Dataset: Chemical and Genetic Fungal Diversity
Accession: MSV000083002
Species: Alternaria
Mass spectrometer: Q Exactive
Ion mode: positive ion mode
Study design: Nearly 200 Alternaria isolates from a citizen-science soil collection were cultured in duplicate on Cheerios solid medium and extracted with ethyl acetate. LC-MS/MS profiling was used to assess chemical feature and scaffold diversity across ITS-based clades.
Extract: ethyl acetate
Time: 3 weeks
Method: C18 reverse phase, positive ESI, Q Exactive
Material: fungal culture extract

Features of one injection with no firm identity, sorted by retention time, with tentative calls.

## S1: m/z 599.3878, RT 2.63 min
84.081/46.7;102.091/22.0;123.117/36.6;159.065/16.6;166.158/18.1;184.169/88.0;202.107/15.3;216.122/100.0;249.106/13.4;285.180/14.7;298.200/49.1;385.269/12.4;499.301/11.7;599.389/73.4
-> Best ion formula, uncertain: C31H55N2O9+. Confidence 0.67.
Peak formulas, by exact mass: 84.081: C5H10N+; 102.091: C5H12NO+; 123.117: C9H15+; 159.065: C7H11O4+; 166.158: C11H20N+; 184.169: C11H22NO+; 202.107: C9H16NO4+; 216.122: C10H18NO4+; 285.180: C14H25N2O4+; 298.200: C16H28NO4+; 385.269: C20H37N2O5+; 499.301: C25H43N2O8+; 599.389: C31H55N2O9+ precursor

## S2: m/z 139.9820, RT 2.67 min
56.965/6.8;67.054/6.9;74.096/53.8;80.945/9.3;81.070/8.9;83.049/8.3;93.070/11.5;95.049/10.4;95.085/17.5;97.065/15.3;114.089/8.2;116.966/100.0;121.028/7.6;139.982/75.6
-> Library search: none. Formula: undetermined.

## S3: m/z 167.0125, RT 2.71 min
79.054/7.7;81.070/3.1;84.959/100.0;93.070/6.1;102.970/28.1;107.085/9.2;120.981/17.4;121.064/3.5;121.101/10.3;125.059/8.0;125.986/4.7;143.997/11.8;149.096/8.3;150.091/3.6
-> Reads as inorganic or metal-containing ion. Confidence 0.80.

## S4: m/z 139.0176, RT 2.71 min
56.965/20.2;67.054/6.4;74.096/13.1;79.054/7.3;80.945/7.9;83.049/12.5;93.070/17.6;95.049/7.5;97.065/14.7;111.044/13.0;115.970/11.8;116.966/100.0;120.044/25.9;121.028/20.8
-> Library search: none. Formula: undetermined.

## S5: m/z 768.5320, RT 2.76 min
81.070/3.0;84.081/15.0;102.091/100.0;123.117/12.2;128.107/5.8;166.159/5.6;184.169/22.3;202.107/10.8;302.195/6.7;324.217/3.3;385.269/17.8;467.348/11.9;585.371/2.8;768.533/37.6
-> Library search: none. Formula: undetermined. Low-mass fragments fit 166.159 C11H20N+, 128.107 C7H14NO+, 123.117 C9H15+, 102.091 C5H12NO+, 84.081 C5H10N+.

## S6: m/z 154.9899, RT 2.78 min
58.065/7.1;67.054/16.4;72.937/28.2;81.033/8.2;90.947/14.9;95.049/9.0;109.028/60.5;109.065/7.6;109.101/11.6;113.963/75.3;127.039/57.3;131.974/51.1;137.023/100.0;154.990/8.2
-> Probably not a sample metabolite as such: iron adduct ion, FeC4H7N2O+. Confidence 0.93.

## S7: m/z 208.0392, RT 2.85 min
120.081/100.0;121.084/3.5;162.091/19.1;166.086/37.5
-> Probably not a sample metabolite as such: calcium adduct ion, CaC7H10N3O2+. This scan alone may not settle the call. Confidence 0.78.

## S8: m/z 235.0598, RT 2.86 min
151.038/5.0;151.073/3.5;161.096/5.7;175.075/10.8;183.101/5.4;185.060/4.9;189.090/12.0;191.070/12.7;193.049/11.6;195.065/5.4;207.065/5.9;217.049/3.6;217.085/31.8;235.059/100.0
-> Ion C12H11O5+, likely [M+H]+ of C12H10O5; structure open.
